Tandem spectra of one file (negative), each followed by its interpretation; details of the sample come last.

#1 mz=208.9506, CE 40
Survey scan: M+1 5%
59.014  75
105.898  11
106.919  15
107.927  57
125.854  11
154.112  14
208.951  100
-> Likely inorganic or metal-containing ion. This scan alone may not settle the call. Retention time: 5.8 min.

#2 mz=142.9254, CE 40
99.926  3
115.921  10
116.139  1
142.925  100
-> Tentative composition C3BrN2-. This scan alone may not settle the call. Retention time: 5.8 min.

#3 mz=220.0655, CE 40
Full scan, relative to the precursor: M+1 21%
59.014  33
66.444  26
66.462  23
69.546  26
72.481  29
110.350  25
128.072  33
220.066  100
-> C8H14NO4S-; most likely C8H15NO4S as [M-H]-. No structure assigned. Retention time: 5.8 min.

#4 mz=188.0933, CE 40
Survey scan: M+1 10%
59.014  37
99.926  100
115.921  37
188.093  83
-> Ion formula C8H14NO4-; adduct and structure open. This scan alone may not settle the call. Much of the strong signal is not assigned to this ion. Retention time: 5.8 min.

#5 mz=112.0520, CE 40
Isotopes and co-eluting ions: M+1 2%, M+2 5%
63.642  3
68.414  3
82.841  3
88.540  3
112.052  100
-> Tentative composition C4H6N3O-. This scan alone may not settle the call. Retention time: 5.8 min.

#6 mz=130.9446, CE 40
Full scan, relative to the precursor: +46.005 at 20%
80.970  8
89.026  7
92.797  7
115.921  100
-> Likely inorganic or metal-containing ion. This scan alone may not settle the call. Retention time: 5.9 min.

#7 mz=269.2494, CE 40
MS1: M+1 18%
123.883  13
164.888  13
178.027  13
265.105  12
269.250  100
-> Ion formula C17H33O2-; adduct and structure open. Retention time: 5.9 min.

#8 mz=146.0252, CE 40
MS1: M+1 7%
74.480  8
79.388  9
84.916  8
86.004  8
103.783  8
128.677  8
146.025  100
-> Tentative composition C8H4NO2-. This scan alone may not settle the call. Retention time: 5.9 min.

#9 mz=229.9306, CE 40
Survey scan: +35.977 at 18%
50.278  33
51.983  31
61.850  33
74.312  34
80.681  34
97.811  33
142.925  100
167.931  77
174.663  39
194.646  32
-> Likely inorganic or metal-containing ion. This scan alone may not settle the call. Retention time: 5.9 min.

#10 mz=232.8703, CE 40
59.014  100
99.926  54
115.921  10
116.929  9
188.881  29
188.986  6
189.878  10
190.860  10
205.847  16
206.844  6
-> Likely inorganic or metal-containing ion. The spectrum may be mixed. Retention time: 5.9 min.

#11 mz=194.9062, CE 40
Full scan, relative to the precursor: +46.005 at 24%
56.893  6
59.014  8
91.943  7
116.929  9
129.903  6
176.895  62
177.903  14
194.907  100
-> Likely inorganic or metal-containing ion. Retention time: 6.0 min.

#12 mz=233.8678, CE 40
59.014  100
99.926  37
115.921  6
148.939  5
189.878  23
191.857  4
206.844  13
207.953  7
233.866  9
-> Likely inorganic or metal-containing ion. Retention time: 6.0 min.

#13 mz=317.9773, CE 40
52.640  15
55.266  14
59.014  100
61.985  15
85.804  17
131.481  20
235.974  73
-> Likely salt cluster ion: C6H11NO8PNaK-. Retention time: 6.0 min.

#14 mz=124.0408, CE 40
66.035  38 C4H4N-
70.295  19
93.719  20
94.030  100 C5H4NO-
124.040  71 C6H6NO2- precursor
-> Ion formula C6H6NO2-; adduct and structure open. Retention time: 6.0 min.

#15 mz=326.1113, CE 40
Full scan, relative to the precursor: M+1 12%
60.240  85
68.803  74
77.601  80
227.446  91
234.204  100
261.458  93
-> Tentative composition C12H16N5O6-. This ion alone may not settle the call. Much of the strong signal is not assigned to this ion. Retention time: 6.0 min.

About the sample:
Organism: Mus musculus
MS platform: Thermo Q Exactive HF hybrid Orbitrap
Study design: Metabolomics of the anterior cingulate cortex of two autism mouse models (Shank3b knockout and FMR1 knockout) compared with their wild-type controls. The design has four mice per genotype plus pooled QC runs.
Run details: material: anterior cingulate cortex; genotype: wild type; strain: C57 (wild-type control for Shank3b); sample source: Anterior Cingulate Cortex; treatment: WT
Title: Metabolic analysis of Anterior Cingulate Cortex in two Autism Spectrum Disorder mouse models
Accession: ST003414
